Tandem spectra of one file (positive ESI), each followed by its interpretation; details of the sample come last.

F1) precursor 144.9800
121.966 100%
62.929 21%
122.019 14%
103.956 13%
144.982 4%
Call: Likely inorganic or metal-containing ion. Confidence 0.80. Retention 5.0 min.

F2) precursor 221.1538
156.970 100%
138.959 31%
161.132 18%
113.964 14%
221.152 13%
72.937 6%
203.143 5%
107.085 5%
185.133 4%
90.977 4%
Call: Tentative composition C14H21O2+. Much of the strong signal is not assigned to this ion. Retention 5.4 min.

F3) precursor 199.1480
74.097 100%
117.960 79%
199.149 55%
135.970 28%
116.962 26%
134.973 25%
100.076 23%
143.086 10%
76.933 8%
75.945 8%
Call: Ion formula C15H19+; adduct and structure open. This scan alone may not settle the call. Much of the strong signal is not assigned to this ion. Retention 5.4 min.

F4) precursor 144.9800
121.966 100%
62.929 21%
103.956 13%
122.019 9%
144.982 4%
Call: Likely inorganic or metal-containing ion. This scan alone may not settle the call. Confidence 0.78. Retention 5.8 min.

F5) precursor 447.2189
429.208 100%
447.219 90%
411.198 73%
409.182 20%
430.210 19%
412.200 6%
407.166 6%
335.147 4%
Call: Losses from the precursor: H2O to 429.208, 2 H2O to 411.198. Formula candidates: C19H36NaO10+, score 0.70; C25H35O5S+, score 0.18. Top candidate: [M+Na]+ of C19H36O10. Retention 5.1 min.

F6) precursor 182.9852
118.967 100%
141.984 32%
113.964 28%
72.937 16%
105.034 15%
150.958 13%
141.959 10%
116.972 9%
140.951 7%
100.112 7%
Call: Likely inorganic or metal-containing ion. Confidence 0.80. Retention 5.4 min.

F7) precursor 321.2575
321.258 100% precursor
173.132 10% C13H17+
159.117 8% C12H15+
95.086 6% C7H11+
265.194 6% C20H25+ (loss of C4H8)
81.070 4% C6H9+
135.117 3% C10H15+
225.163 3% C17H21+ (loss of C7H12)
211.149 3% C16H19+
107.085 3% C8H11+
Call: Tentative composition C24H33+. This scan alone may not settle the call. Confidence 0.85. Retention 5.3 min.
Ranked candidates for C24H36O2 [M+H-2H2O]+: CC12CCC(O)CC1=CC(O)C1C2CCC2(C)C(C3=CCCC3)CCC12 0.26; CC#CC(C)(O)C1CCC2C3CC=C4CC(O)CCC4(C)C3CCC21C 0.05; CC12CCC(C3=CCCC3)CC1=CC(O)C1C2CCC2(C)C(O)CCC12 0.05; C=CCC1(O)CC2C3CC=C4CC(O)CCC4(C)C3CCC2(C)C1=CC 0.03; something else 0.61

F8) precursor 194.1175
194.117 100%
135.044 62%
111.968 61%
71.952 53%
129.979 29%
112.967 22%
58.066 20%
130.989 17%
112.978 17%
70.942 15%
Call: Likely formula C11H16NO2 ([M]+, ion C11H16NO2+). Much of the strong signal is not assigned to this ion. Retention 5.6 min.

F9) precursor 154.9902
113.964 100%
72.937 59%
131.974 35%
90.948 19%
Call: Likely inorganic or metal-containing ion. Confidence 0.80. Retention 5.8 min.

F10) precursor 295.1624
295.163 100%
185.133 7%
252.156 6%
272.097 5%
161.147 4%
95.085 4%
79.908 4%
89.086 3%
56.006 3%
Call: Ion formula C13H24N2NaO4+; adduct and structure open. This scan alone may not settle the call. Retention 5.4 min.

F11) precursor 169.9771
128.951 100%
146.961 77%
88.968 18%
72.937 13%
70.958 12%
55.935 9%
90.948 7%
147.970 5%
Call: Likely inorganic or metal-containing ion. Confidence 0.80. Retention 5.2 min.

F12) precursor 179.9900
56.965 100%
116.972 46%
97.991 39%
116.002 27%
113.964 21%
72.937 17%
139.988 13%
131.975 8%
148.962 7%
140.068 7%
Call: Likely inorganic or metal-containing ion. Confidence 0.80. Retention 5.5 min.

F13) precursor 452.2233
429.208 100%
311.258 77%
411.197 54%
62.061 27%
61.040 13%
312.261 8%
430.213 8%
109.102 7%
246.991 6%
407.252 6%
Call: Fragments with one fitting formula: 109.102 C8H13+, 62.061 C2H8NO+. Retention 5.8 min.

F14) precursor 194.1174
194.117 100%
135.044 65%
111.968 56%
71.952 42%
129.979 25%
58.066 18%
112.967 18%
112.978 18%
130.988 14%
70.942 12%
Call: Likely formula C11H16NO2 ([M]+, ion C11H16NO2+). Much of the strong signal is not assigned to this ion. Retention 5.0 min.

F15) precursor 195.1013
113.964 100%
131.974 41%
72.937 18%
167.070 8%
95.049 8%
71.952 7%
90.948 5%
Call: Likely formula C11H14O3 ([M+H]+, ion C11H15O3+). Much of the strong signal is not assigned to this ion. Retention 5.5 min.

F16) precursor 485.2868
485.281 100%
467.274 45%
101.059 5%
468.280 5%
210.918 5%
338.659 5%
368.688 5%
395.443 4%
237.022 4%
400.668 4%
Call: Fragments with one fitting formula: 101.059 C5H9O2+. Formula candidates: C24H41N2O8+, score 0.18. Retention 5.1 min.

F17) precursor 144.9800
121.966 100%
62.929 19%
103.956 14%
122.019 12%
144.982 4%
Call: Likely inorganic or metal-containing ion. Confidence 0.80. Retention 5.4 min.

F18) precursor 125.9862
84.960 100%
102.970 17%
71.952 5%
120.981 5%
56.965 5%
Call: Probably not a sample metabolite as such: calcium adduct ion, CaC3H4NO2+. Confidence 0.65. Retention 5.7 min.

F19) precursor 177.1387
177.139 100% precursor
134.096 72% C9H12N+ (loss of C2H5N)
119.050 18%
58.066 12% C3H8N+
93.070 5% C7H9+ (loss of C4H8N2)
111.968 5%
88.022 5%
121.101 4% C9H13+ (loss of C2H4N2)
126.940 3%
160.113 3% C11H14N+ (loss of NH3)
Call: Likely formula C11H16N2 ([M+H]+, ion C11H17N2+). Confidence 0.86. Retention 5.7 min.
Ranked candidates for C11H16N2 [M+H]+: 1-(3-Methylphenyl)piperazine, Cc1cccc(N2CCNCC2)c1 0.20; 1-(4-methylphenyl)piperazine, Cc1ccc(N2CCNCC2)cc1 0.05; Ortho-Methylphenylpiperazine, Cc1ccccc1N1CCNCC1 0.03; 1-methyl-3-phenylpiperazine, CN1CCNC(c2ccccc2)C1 0.03; something else 0.69

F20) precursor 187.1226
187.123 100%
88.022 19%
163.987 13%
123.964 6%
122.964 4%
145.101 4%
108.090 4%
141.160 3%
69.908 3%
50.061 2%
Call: Tentative composition C12H15N2+. This scan alone may not settle the call. Retention 5.6 min.

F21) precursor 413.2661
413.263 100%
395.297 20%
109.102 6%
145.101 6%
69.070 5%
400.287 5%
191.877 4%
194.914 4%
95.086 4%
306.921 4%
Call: Fragments with one fitting formula: 145.101 C11H13+, 109.102 C8H13+, 95.086 C7H11+, 69.070 C5H9+. Retention 5.5 min.

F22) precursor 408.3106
355.263 100% C24H35O2+ (loss of 2 H2O + NH3)
337.253 43% C24H33O+ (loss of H9NO3)
373.274 33% C24H37O3+ (loss of H2O + NH3)
356.266 17%
319.241 10%
338.255 9%
213.163 8% C16H21+
159.117 5% C12H15+
374.277 5%
119.086 5% C9H11+
Call: Tentatively 7alpha-hydroxy-3-oxo-5beta-cholan-24-oate, CC(CCC(=O)O)C1CCC2C3C(O)CC4CC(=O)CCC4(C)C3CCC12C or a related isomer (C24H38O4, [M+NH4]+). Likely class: Steroids and steroid derivatives. Confidence 0.67. Retention 5.8 min.
Ranked candidates for C24H38O4 [M+NH4]+: 7alpha-hydroxy-3-oxo-5beta-cholan-24-oate, CC(CCC(=O)O)C1CCC2C3C(O)CC4CC(=O)CCC4(C)C3CCC12C 0.41; 12alpha-hydroxy-3-oxo-5beta-cholan-24-oate, CC(CCC(=O)O)C1CCC2C3CCC4CC(=O)CCC4(C)C3CC(O)C12C 0.24; 3beta-Hydroxy-11-oxo-5beta-cholan-24-oic Acid, CC(CCC(=O)O)C1CCC2C3CCC4CC(O)CCC4(C)C3C(=O)CC12C 0.06; CC(CCC(=O)O)C1CCC2C3CC(=O)C4CC(O)CCC4(C)C3CCC12C 0.05; something else 0.24

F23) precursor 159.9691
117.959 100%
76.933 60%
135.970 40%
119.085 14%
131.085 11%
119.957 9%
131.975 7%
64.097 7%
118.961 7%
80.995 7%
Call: Likely inorganic or metal-containing ion. Confidence 0.80. Retention 5.5 min.

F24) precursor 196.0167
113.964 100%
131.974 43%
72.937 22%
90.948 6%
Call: Likely inorganic or metal-containing ion. Confidence 0.80. Retention 5.7 min.

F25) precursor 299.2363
299.236 100% precursor
281.225 28%
133.101 15% C10H13+
135.117 14% C10H15+
107.085 12% C8H11+
81.070 8% C6H9+
159.117 8% C12H15+
93.070 7% C7H9+
121.101 7% C9H13+
147.117 6% C11H15+
Call: Ion formula C21H31O+; adduct and structure open. Likely class: Steroids and steroid derivatives. This scan alone may not settle the call. Confidence 0.95. Retention 4.9 min.
Ranked candidates for C21H32O2 [M+H-H2O]+: pregnenolone, CC(=O)C1CCC2C3CC=C4CC(O)CCC4(C)C3CCC12C 0.36; CC(=O)C1CCC2C3CCC4C(CCC5(O)CC45)C3CCC12C 0.08; something else 0.56

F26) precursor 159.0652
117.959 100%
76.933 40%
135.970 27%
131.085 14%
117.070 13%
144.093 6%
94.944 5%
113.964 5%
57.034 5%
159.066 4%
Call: Likely inorganic or metal-containing ion. Confidence 0.80. Retention 5.4 min.

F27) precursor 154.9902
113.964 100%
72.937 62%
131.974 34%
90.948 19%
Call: Likely inorganic or metal-containing ion. Confidence 0.80. Retention 5.4 min.

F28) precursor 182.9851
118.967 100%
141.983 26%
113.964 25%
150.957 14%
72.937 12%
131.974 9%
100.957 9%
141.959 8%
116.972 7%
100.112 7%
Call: Likely inorganic or metal-containing ion. Confidence 0.80. Retention 5.7 min.

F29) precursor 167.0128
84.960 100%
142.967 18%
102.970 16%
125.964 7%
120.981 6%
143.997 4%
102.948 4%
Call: Likely inorganic or metal-containing ion. Confidence 0.80. Retention 5.4 min.

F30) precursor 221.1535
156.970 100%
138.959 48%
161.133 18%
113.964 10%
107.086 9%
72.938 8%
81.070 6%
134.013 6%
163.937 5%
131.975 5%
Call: Ion formula C14H21O2+; adduct and structure open. This scan alone may not settle the call. Much of the strong signal is not assigned to this ion. Retention 5.0 min.

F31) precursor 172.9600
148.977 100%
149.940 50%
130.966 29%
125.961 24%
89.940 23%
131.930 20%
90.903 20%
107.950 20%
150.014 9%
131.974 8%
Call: Likely inorganic or metal-containing ion. Confidence 0.80. Retention 5.5 min.

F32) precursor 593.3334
180.102 100% C10H14NO2+
136.112 25% C9H14N+
347.160 22% C18H23N2O5+
299.174 6%
259.180 6% C16H23N2O+
181.105 6%
270.905 5%
141.012 5%
146.064 5%
185.802 5%
Call: [M+H]+ of C33H44N4O6; best candidate, uncertain: Urobilinogen, CCC1=C(C)C(Cc2[nH]c(Cc3[nH]c(CC4NC(=O)C(C)=C4CC)c(C)c3CCC(=O)O)c(CCC(=O)O)c2C)NC1=O. Likely class: Tetrapyrroles and derivatives. Confidence 0.59. Retention 5.0 min.
Ranked candidates for C33H44N4O6 [M+H]+: Urobilinogen, CCC1=C(C)C(Cc2[nH]c(Cc3[nH]c(CC4NC(=O)C(C)=C4CC)c(C)c3CCC(=O)O)c(CCC(=O)O)c2C)NC1=O 0.59; CCC1=C(C)C(Cc2[nH]c(Cc3[nH]c(CC4NC(=O)C(CC)=C4C)c(C)c3CCC(=O)O)c(CCC(=O)O)c2C)NC1=O 0.08; something else 0.33

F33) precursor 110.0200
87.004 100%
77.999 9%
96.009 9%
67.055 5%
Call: Probably not a sample metabolite as such: magnesium adduct ion, MgC2H4N3O+. This scan alone may not settle the call. Confidence 0.90. Retention 5.2 min.

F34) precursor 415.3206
397.311 100% C27H41O2+ (loss of H2O)
119.085 43% C9H11+
415.322 24% precursor
398.314 23%
145.101 20% C11H13+
105.069 10% C8H9+
95.086 9% C7H11+
213.164 9% C16H21+
107.085 9% C8H11+
81.070 8% C6H9+
Call: Tentatively trihydroxycholestanoic acid, CC(CCCC(C)C1CCC2C3C(O)CC4CC(O)CCC4(C)C3CC(O)C12C)C(=O)O or a related isomer (C27H46O5, [M+H-2H2O]+). Likely class: Steroids and steroid derivatives. Confidence 0.64. Retention 5.8 min.
Ranked candidates for C27H46O5 [M+H-2H2O]+: trihydroxycholestanoic acid, CC(CCCC(C)C1CCC2C3C(O)CC4CC(O)CCC4(C)C3CC(O)C12C)C(=O)O 0.16; CCC1C(O)C2C(CC(O)C3(C)C(C(C)CC(C)C(=O)O)CCC23)C2(C)CCC(O)CC12 0.03; something else 0.81

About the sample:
Organism: Rattus
Mass spectrometer: Q Exactive
Preparation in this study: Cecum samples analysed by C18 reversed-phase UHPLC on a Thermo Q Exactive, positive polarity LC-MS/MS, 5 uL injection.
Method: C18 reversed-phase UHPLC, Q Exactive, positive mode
Material: cecum
Dataset: SEED - Rat Cecum
Tags: SEED, CMI, rat, cecum
